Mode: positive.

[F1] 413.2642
81.0701 2.84 <C6H9+>
89.0596 2.31
95.0855 3.63 <C7H11+>
107.0855 2.65 <C8H11+>
109.1013 2.87 <C8H13+>
121.1011 2.70
135.0802 2.42 <C9H11O+>
175.1117 2.87 <C12H15O+>
395.2912 4.89
413.2647 100.00 <precursor>
ID: C24H38NaO4+; most likely C24H38O4 as [M+Na]+. No structure assigned. Observed at 287 s.
Chance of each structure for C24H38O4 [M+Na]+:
CC(CCC(=O)O)C1CCC2C3CC(=O)C4CC(O)CCC4(C)C3CCC12C (9%)
3a,7k-chenodeoxy-cholic-acid, CC(CCC(=O)O)C1CCC2C3C(=O)CC4CC(O)CCC4(C)C3CCC12C (8%)
other (83%)

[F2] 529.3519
81.0701 14.64 <C6H9+>
83.0855 9.01 <C6H11+>
95.0854 15.44 <C7H11+>
107.0853 12.66 <C8H11+>
109.1014 11.95 <C8H13+>
119.0855 9.77 <C9H11+>
133.1008 9.33 <C10H13+>
149.0961 9.74 <C10H13O+>
361.2352 8.65
529.3528 100.00 <precursor>
ID: C30H50NaO6+; most likely C30H50O6 as [M+Na]+. No structure assigned. This scan alone may not settle the call. Observed at 237 s.

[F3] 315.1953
67.0546 20.75 <C5H7+>
71.0858 15.03 <C5H11+>
81.0700 39.09 <C6H9+>
95.0855 40.62 <C7H11+>
109.1012 19.76 <C8H13+>
113.0961 17.98 <C7H13O+>
187.1115 22.67 <C13H15O+>
269.1895 22.38 <C19H25O+ loss of CH2O2>
279.2314 38.72
315.1949 100.00 <precursor>
ID: C20H27O3+; most likely C20H26O3 as [M+H]+. No structure assigned. Class: Prenol lipids. Observed at 289 s.
Chance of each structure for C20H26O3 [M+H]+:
CC(C)c1ccc2c(c1)C(=O)CC1C(C)(C(=O)O)CCCC21C (19%)
CC(C)c1ccc2c(c1)C(=O)CC1C(C)(OC=O)CCCC21C (11%)
CC(C)c1ccc2c(c1)CC(=O)C1C(C)(C(=O)O)CCCC21C (4%)
CC(C)c1ccc2c(c1)C(=O)CC1(C)C(C(=O)O)CCCC21C (3%)
other (63%)

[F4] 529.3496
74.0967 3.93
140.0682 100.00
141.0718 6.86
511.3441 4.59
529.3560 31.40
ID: C30H50NaO6+; most likely C30H50O6 as [M+Na]+. No structure assigned. Some main peaks are unassigned, so the spectrum may be mixed. Observed at 288 s.

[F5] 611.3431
108.0807 14.32 <C7H10N+>
126.0913 4.29 <C7H12NO+>
150.0913 32.40 <C9H12NO+>
168.1019 100.00 <C9H14NO2+>
169.1054 8.00
233.1648 3.06
275.1750 18.01 <C16H23N2O2+>
293.1854 54.44 <C16H25N2O3+>
294.1885 8.96
ID: Best ion formula, uncertain: C33H47N4O7+. Class: Tetrapyrroles and derivatives. Observed at 234 s.

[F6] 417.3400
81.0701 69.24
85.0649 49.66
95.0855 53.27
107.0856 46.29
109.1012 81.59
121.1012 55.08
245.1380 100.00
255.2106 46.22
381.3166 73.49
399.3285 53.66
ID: Neutral losses: H2O to 399.3285. By mass alone: 109.1012 C8H13+, 107.0856 C8H11+, 95.0855 C7H11+, 81.0701 C6H9+. Formula: undetermined. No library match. Observed at 252 s.

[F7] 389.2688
95.0855 46.63 <C7H11+>
119.0855 26.86 <C9H11+>
159.1168 26.49 <C12H15+>
211.1481 37.96 <C16H19+>
247.1691 29.71 <C16H23O2+>
335.2367 41.60 <C24H31O+ loss of 3 H2O>
353.2474 100.00 <C24H33O2+ loss of 2 H2O>
354.2506 29.27
371.2578 70.65 <C24H35O3+ loss of H2O>
389.2702 37.28 <precursor>
ID: [M+H-2H2O]+ of C24H40O6; probably CC(CCC(=O)O)C1CCC2C3C(O)C(O)C4CC(O)CCC4(C)C3CC(O)C12C or a near isomer. Class: Steroids and steroid derivatives. Observed at 210 s.
Chance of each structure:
3beta,7alpha,12alpha-Trihydroxychol-5-en-24-oic Acid, CC(CCC(=O)O)C1CCC2C3C(O)C=C4CC(O)CCC4(C)C3CC(O)C12C as [M+H-H2O]+ (11%)
CC(CCC(=O)O)C1CCC2C3C(O)C(O)C4CC(O)CCC4(C)C3CC(O)C12C as [M+H-2H2O]+ (5%)
CC(CCC(=O)O)C1CCC2C3C(=O)C(O)C4CC(O)CCC4(C)C3CCC12C as [M+H-H2O]+ (4%)
other (80%)

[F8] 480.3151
75.0266 91.41 <C3H7S+>
81.0701 66.36 <C6H9+>
95.0856 100.00 <C7H11+>
109.1013 82.47 <C8H13+>
149.0962 69.97 <C10H13O+>
159.1170 66.41 <C12H15+>
307.2411 65.97
335.2368 64.11 <C24H31O+>
462.3043 70.95 <C27H44NO3S+ loss of H2O>
480.3154 99.51 <precursor>
ID: Best ion formula, uncertain: C27H46NO4S+. Observed at 256 s.
Chance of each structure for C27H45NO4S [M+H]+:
CSCCNC(=O)CCC(C)C1CCC2C3C(=O)C(O)C4CC(O)CCC4(C)C3CCC12C (in silico) (10%)
other (90%)

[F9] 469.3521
81.0700 71.78 <C6H9+>
85.0649 64.36 <C5H9O+>
95.0855 72.95 <C7H11+>
107.0855 67.33 <C8H11+>
109.1012 100.00 <C8H13+>
125.0960 69.97 <C8H13O+>
323.2366 77.69
341.2478 77.39
345.1451 70.70
397.3106 85.79 <C27H41O2+ loss of H8O4>
ID: C27H49O6+; most likely C27H48O6 as [M+H]+. No structure assigned. Class: Steroids and steroid derivatives. This scan alone may not settle the call. Observed at 209 s.

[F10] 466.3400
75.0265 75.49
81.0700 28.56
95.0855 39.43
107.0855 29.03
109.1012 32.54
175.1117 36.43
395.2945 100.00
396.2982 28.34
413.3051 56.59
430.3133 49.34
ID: By mass alone: 109.1012 C8H13+, 107.0855 C8H11+, 95.0855 C7H11+, 81.0700 C6H9+. Formula: undetermined. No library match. Observed at 292 s.

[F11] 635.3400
140.0682 6.83 <C5H11NNaO2+>
148.0731 32.30 <C7H11NNaO+>
190.0838 9.93 <C9H13NNaO2+>
202.0837 100.00 <C10H13NNaO2+>
203.0876 8.18
313.1506 13.87
315.1671 65.19
316.1704 11.19
327.1674 36.35
480.2469 10.41
ID: Best ion formula, uncertain: C33H48N4NaO7+. Observed at 243 s.

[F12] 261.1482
81.0700 19.92 <C6H9+>
99.0440 16.61 <C5H7O2+>
133.1010 25.59 <C10H13+>
147.0803 16.36 <C10H11O+>
159.1168 37.11 <C12H15+>
215.1456 18.80
215.1794 100.00
216.1827 18.97
243.1376 39.70 <C16H19O2+ loss of H2O>
261.1480 37.16 <precursor>
ID: Ion formula C16H21O3+; adduct and structure open. Observed at 212 s.

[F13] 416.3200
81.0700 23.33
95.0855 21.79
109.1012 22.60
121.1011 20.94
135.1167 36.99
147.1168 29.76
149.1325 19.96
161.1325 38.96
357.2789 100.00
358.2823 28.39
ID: By mass alone: 161.1325 C12H17+, 149.1325 C11H17+, 147.1168 C11H15+, 135.1167 C10H15+, 109.1012 C8H13+, 95.0855 C7H11+, 81.0700 C6H9+. Formula: undetermined. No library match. Observed at 264 s.

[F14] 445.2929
81.0700 84.51 <C6H9+>
93.0699 62.56 <C7H9+>
95.0855 100.00 <C7H11+>
107.0855 79.46 <C8H11+>
109.1011 75.59 <C8H13+>
119.0855 63.73 <C9H11+>
121.1011 67.78
147.1169 60.04 <C11H15+>
159.1169 67.25 <C12H15+>
427.2785 90.67
ID: Best ion formula, uncertain: C27H41O5+. This ion alone may not settle the call. Observed at 230 s.

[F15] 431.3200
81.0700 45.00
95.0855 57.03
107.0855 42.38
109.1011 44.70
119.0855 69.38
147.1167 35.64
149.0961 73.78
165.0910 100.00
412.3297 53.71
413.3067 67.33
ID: By mass alone: 147.1167 C11H15+, 119.0855 C9H11+, 109.1011 C8H13+, 107.0855 C8H11+, 95.0855 C7H11+, 81.0700 C6H9+. Formula candidates: C24H47O4S+ 0.19. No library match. Observed at 303 s.

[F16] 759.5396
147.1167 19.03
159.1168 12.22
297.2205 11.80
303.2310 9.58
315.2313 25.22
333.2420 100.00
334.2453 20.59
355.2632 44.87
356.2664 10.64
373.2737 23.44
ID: By mass alone: 159.1168 C12H15+, 147.1167 C11H15+. Formula: undetermined. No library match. Observed at 234 s.

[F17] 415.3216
81.0700 19.58 <C6H9+>
95.0855 26.15 <C7H11+>
107.0855 19.52 <C8H11+>
119.0855 44.90 <C9H11+>
133.0647 24.76 <C9H9O+>
145.1012 19.45 <C11H13+>
255.2104 20.96 <C19H27+>
397.3101 100.00 <C27H41O2+ loss of H2O>
398.3135 32.74
415.3225 22.95 <precursor>
ID: C27H43O3+; most likely C27H46O5 as [M+H-2H2O]+. No structure assigned. Class: Steroids and steroid derivatives. Observed at 301 s.
Chance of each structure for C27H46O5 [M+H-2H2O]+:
trihydroxycholestanoic acid, CC(CCCC(C)C1CCC2C3C(O)CC4CC(O)CCC4(C)C3CC(O)C12C)C(=O)O (14%)
other (86%)

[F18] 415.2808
95.0855 4.74 <C7H11+>
119.0855 8.65 <C9H11+>
121.1011 4.71
135.1167 6.35 <C10H15+>
147.1168 5.81 <C11H15+>
161.1325 4.85 <C12H17+>
339.2684 5.24 <C24H35O+ loss of H5NaO3>
357.2789 33.40
397.3106 4.72
415.2815 100.00 <precursor>
ID: [M+Na]+ of C24H40O4; probably ChenoDeoxyCholic acid, CC(CCC(=O)O)C1CCC2C3C(O)CC4CC(O)CCC4(C)C3CCC12C or a near isomer. Class: Steroids and steroid derivatives. Observed at 297 s.
Chance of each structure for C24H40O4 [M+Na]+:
Deoxycholic acid, CC(CCC(=O)O)C1CCC2C3CCC4CC(O)CCC4(C)C3CC(O)C12C (30%)
CC(CCC(=O)O)C1CCC2C3CCC4CC(O)CCC4(C)C3C(O)CC12C (7%)
ChenoDeoxyCholic acid, CC(CCC(=O)O)C1CCC2C3C(O)CC4CC(O)CCC4(C)C3CCC12C (7%)
other (56%)

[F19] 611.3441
180.1019 89.94 <C10H14NO2+>
181.1053 16.69
287.1383 15.77 <C16H19N2O3+>
303.1696 100.00 <C17H23N2O3+>
304.1730 22.16
319.1649 26.56 <C17H23N2O4+>
344.1733 28.98
361.1762 13.09 <C19H25N2O5+>
468.2489 27.08 <C26H34N3O5+>
486.2599 16.48 <C26H36N3O6+>
ID: C33H47N4O7+; most likely C33H46N4O7 as [M+H]+. No structure assigned. Class: Tetrapyrroles and derivatives. Observed at 208 s.

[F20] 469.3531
81.0700 42.29 <C6H9+>
95.0855 44.09 <C7H11+>
107.0854 38.62 <C8H11+>
109.1012 66.26 <C8H13+>
121.1011 39.26
145.1012 39.23 <C11H13+>
159.1168 37.74 <C12H15+>
379.2997 66.31 <C27H39O+ loss of H10O5>
397.3103 94.97 <C27H41O2+ loss of H8O4>
415.3210 100.00 <C27H43O3+ loss of 3 H2O>
ID: C27H49O6+; most likely C27H48O6 as [M+H]+. No structure assigned. Class: Steroids and steroid derivatives. Observed at 231 s.

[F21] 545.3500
81.0701 15.06 <C6H9+>
93.0698 9.24 <C7H9+>
95.0854 13.35 <C7H11+>
107.0856 10.00 <C8H11+>
109.1013 13.01 <C8H13+>
121.1013 10.07
140.0686 9.34
142.0266 8.35 <C6H6O4+•>
527.3419 16.43
545.3508 100.00 <precursor>
ID: Best ion formula, uncertain: C32H49O7+. This scan alone may not settle the call. Observed at 260 s.

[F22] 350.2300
175.1116 4.81 <C12H15O+>
195.1165 10.50
251.1791 37.13 <C19H23+ loss of CH9NO4>
252.1823 8.14
269.1895 100.00 <C19H25O+ loss of CH7NO3>
270.1928 22.05
297.1840 11.94 <C20H25O2+ loss of 2 H2O + NH3>
305.2101 5.19 <C19H29O3+ loss of CH3NO>
315.1950 76.17 <C20H27O3+ loss of H2O + NH3>
316.1984 18.99
ID: [M+NH4]+ of C20H28O4; a weak lead is CC(C)(O)c1ccc2c(c1)C(O)CC1C(C)(C(=O)O)CCCC21C or something close to it. Observed at 240 s.
Chance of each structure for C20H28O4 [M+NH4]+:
CC(C)(O)c1ccc2c(c1)C(O)CC1C(C)(C(=O)O)CCCC21C (28%)
CC(CO)c1ccc2c(c1)C(O)CC1C(C)(C(=O)O)CCCC21C (12%)
1beta,7beta-Dihydroxydehydroabietic acid, CC(C)c1ccc2c(c1)C(O)CC1C(C)(C(=O)O)CCC(O)C21C (5%)
CC(C)(O)c1ccc2c(c1)CCC1C(C)(C(=O)O)CCC(O)C21C (3%)
CC(O)(CO)c1ccc2c(c1)CCC1C(C)(C(=O)O)CCCC21C (3%)
other (49%)

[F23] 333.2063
159.0804 31.30 <C11H11O+>
160.0838 37.06
203.1064 23.63 <C13H15O2+>
204.1100 39.21
251.1791 37.84 <C19H23+ loss of CH6O4>
268.1771 30.83
269.1895 87.40 <C19H25O+ loss of CH2O2 + H2O>
286.1513 24.16
314.1823 100.00
315.1937 57.52 <C20H27O3+ loss of H2O>
ID: C20H29O4+; most likely C20H28O4 as [M+H]+. No structure assigned. Observed at 238 s.
Chance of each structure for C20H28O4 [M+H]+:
C=C1C(=O)C23CCC4C(C)(C(=O)O)CCCC4(C)C2CCC1(O)C3 (10%)
C=C1C(=O)C23CCC4C(C)(C(=O)O)CCCC4(C)C2C(O)CC1C3 (4%)
9-Hydroxy-15-oxokaur-16-en-19-oic acid, C=C1C(=O)C23CCC4C(C)(C(=O)O)CCCC4(C)C2(O)CCC1C3 (3%)
other (83%)

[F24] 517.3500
81.0700 21.94 <C6H9+>
93.0699 12.70 <C7H9+>
95.0856 18.37 <C7H11+>
107.0855 13.21 <C8H11+>
109.1013 21.61 <C8H13+>
187.1116 14.22 <C13H15O+>
293.2102 14.89 <C18H29O3+>
339.2501 13.98
499.3394 13.07 <C31H47O5+ loss of H2O>
517.3510 100.00 <precursor>
ID: C31H49O6+; most likely C31H48O6 as [M+H]+. No structure assigned. This scan alone may not settle the call. Observed at 300 s.
Chance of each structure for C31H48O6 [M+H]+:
CC1(C)CCC2(COC(=O)O)CCC3(C)C(=CCC4C5(C)CC(O)C(O)C(C)(C)C5CCC43C)C2C1=O (5%)
Fusidic acid, CC(=O)OC1CC2(C)C(CC(O)C3C4(C)CCC(O)C(C)C4CCC32C)C1=C(CCC=C(C)C)C(=O)O (4%)
COC(=O)C12CCC(C)(C(=O)O)CC1C1=CCC3C4(C)CC(O)C(O)C(C)(C)C4CCC3(C)C1(C)CC2 (4%)
CC1C(O)CC2(C)C(CCC3(C)C2CC=C2C4C(O)C(C)(C)CCC4(C(=O)O)CCC23C)C1(C)C(=O)O (3%)
other (84%)

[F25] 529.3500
81.0701 9.65 <C6H9+>
83.0858 6.06 <C6H11+>
95.0855 8.32 <C7H11+>
107.0859 6.61 <C8H11+>
109.1012 9.53 <C8H13+>
147.1170 6.33 <C11H15+>
355.1886 29.98 <C20H28NaO4+>
356.1919 8.92
361.2329 6.22 <C20H34NaO4+>
529.3519 100.00 <precursor>
ID: C30H50NaO6+; most likely C30H50O6 as [M+Na]+. No structure assigned. Observed at 258 s.

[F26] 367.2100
95.0855 15.56 <C7H11+>
123.0803 26.98 <C8H11O+>
148.0968 23.63
167.1066 13.65 <C10H15O2+>
285.1842 26.73 <C19H25O2+ loss of CH6O4>
287.1998 16.88 <C19H27O2+ loss of CH4O4>
318.1729 19.15
331.1903 20.68 <C20H27O4+ loss of 2 H2O>
349.1998 20.68 <C20H29O5+ loss of H2O>
367.2090 100.00 <precursor>
ID: C20H31O6+; most likely C20H30O6 as [M+H]+. No structure assigned. This scan alone may not settle the call. Observed at 216 s.

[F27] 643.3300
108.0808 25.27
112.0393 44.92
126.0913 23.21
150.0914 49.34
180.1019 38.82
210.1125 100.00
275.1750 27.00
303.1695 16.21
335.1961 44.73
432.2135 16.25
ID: By mass alone: 112.0393 C5H6NO2+, 108.0808 C7H10N+. Formula: undetermined. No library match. Observed at 227 s.

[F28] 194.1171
58.0656 16.36 <C3H8N+>
81.0700 6.49 <C6H9+>
107.9598 8.81
109.9586 7.77
133.1012 4.87 <C10H13+ loss of CH3NO2>
135.0440 43.60 <C8H7O2+ loss of C3H9N>
135.1167 6.35 <C10H15+ loss of CHNO2>
161.0599 4.83
177.1638 4.87
194.1175 100.00 <precursor>
ID: C11H16NO2+; most likely C11H15NO2 as [M+H]+. No structure assigned. Observed at 243 s.

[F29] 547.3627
83.0856 5.29 <C6H11+>
95.0853 5.37 <C7H11+>
140.0683 16.43
180.1018 5.58
355.2439 6.85 <C18H36NaO5+>
362.2341 5.84
376.2489 9.34
511.3398 6.18
529.3540 15.30
547.3643 100.00 <precursor>
ID: C30H52NaO7+; most likely C30H52O7 as [M+Na]+. No structure assigned. This scan alone may not settle the call. Observed at 241 s.

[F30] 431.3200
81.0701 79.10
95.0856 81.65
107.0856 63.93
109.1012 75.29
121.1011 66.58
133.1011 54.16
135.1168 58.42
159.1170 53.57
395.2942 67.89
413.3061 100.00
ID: By mass alone: 159.1170 C12H15+, 135.1168 C10H15+, 133.1011 C10H13+, 109.1012 C8H13+, 107.0856 C8H11+, 95.0856 C7H11+, 81.0701 C6H9+. Formula candidates: C24H47O4S+ 0.20. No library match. Observed at 264 s.

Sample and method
Organism: Rattus norvegicus
Instrument: Q Exactive
Study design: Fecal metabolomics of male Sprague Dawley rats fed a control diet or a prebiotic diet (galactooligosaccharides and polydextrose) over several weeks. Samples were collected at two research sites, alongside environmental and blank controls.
Sample metadata: material: feces
Project: ONR RatStudy
